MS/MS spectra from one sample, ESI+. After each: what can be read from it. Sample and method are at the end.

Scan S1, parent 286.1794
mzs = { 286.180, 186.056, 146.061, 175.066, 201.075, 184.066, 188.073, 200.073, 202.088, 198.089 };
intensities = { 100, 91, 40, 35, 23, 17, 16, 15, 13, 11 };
ann = ["C18H24NO2+ precursor", "C11H8NO2+", "C9H8NO+", "", "", "", "", "C12H10NO2+ (loss of C6H14)", "C12H12NO2+ (loss of C6H12)", "C13H12NO+ (loss of C5H12O)"]
C18H24NO2+; most likely C18H23NO2 as [M+H]+. No structure assigned. Observed at 516 s.
Candidates for C18H23NO2 [M+H]+, with the chance of each: 1-hydroxy-2-(non-1-en-1-yl)quinolin-4-one, CCCCCCCC=Cc1cc(=O)c2ccccc2n1O (0.44) | 1-hydroxy-2-[(E)-non-2-enyl]quinolin-4-one, CCCCCCC=CCc1cc(=O)c2ccccc2n1O (0.07) | 2-tert-butyl-9-ethoxy-2,3-dihydro-1H-pyrano[2,3-c]quinoline, CCOc1ccc2ncc3c(c2c1)CC(C(C)(C)C)CO3 (0.04) | something else (0.45)

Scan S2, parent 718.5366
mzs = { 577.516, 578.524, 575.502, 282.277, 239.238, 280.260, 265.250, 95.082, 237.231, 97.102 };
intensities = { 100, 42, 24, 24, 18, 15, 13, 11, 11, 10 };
ann = ["C37H69O4+", "C33H73NO4P+", "C37H67O4+", "C18H36NO+", "C16H31O+", "", "C18H33O+", "", "", "C7H13+"]
A weak lead: PE 34:1, C39H76NO8P, [M+H]+. A better scan would help confirm this. Observed at 524 s.

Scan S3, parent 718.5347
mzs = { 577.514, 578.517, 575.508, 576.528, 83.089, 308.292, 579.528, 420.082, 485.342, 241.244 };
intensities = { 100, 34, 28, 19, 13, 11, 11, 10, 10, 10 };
ann = ["", "", "C37H67O4+", "", "", "C20H38NO+", "", "", "", ""]
Likely the lipid PE 34:1 (C39H76NO8P, [M+H]+). Observed at 529 s.

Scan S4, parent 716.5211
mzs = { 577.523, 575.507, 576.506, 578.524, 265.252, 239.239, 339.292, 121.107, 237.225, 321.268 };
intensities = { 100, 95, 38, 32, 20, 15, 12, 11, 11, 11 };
ann = ["C37H69O4+", "C37H67O4+", "C33H71NO4P+", "", "C18H33O+", "C16H31O+", "", "", "", ""]
Likely the lipid PE 34:2 (C39H74NO8P, [M+H]+). Observed at 512 s.

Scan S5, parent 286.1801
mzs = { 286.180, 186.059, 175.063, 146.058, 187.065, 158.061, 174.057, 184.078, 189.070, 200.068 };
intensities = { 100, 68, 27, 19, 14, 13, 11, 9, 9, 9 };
Best ion formula, uncertain: C18H24NO2+. A better scan would help confirm this. Observed at 514 s.

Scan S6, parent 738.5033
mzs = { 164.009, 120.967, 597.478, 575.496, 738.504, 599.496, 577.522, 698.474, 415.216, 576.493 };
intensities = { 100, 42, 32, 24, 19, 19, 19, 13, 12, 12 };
ann = ["", "C2H2O4P+", "", "", "C39H74NNaO8P+ precursor", "", "", "", "", ""]
A weak lead: PE 34:2, C39H74NO8P, [M+Na]+. Observed at 510 s.

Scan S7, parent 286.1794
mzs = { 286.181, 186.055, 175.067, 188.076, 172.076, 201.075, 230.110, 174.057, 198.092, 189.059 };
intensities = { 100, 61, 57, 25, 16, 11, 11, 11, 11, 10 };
C18H24NO2+; most likely C18H23NO2 as [M+H]+. No structure assigned. Observed at 497 s.

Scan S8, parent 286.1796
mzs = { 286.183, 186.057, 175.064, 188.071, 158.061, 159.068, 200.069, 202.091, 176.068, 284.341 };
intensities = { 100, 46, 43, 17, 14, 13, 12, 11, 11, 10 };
C18H24NO2+; most likely C18H23NO2 as [M+H]+. No structure assigned. Observed at 487 s.

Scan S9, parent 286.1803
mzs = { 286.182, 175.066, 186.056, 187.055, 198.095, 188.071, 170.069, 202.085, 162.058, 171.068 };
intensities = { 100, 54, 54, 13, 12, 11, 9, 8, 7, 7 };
Best ion formula, uncertain: C18H24NO2+. A better scan would help confirm this. Observed at 495 s.

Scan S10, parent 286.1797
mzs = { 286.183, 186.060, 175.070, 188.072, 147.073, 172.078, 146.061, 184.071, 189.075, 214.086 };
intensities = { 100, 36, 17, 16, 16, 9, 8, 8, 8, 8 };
Best ion formula, uncertain: C18H24NO2+. A better scan would help confirm this. Observed at 518 s.

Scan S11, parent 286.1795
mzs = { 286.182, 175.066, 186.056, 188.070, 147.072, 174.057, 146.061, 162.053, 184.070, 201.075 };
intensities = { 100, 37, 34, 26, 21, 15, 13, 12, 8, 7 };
C18H24NO2+; most likely C18H23NO2 as [M+H]+. No structure assigned. Observed at 493 s.

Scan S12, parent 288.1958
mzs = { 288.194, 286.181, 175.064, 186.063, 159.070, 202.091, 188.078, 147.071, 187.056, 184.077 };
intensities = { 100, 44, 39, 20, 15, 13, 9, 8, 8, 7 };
Best ion formula, uncertain: C18H26NO2+. Observed at 485 s.

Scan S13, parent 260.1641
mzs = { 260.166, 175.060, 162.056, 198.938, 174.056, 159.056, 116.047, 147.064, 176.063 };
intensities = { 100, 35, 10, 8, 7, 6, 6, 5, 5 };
Best ion formula, uncertain: C16H22NO2+. Observed at 524 s.

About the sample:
Species: Pseudomonas aeruginosa
MS platform: microTOF LC
Study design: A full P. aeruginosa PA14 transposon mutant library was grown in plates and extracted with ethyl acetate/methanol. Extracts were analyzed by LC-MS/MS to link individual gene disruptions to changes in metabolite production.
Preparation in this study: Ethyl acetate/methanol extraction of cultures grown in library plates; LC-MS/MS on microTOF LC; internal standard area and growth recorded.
Extract: ethyl acetate/methanol
Strain: PA14
Genotype: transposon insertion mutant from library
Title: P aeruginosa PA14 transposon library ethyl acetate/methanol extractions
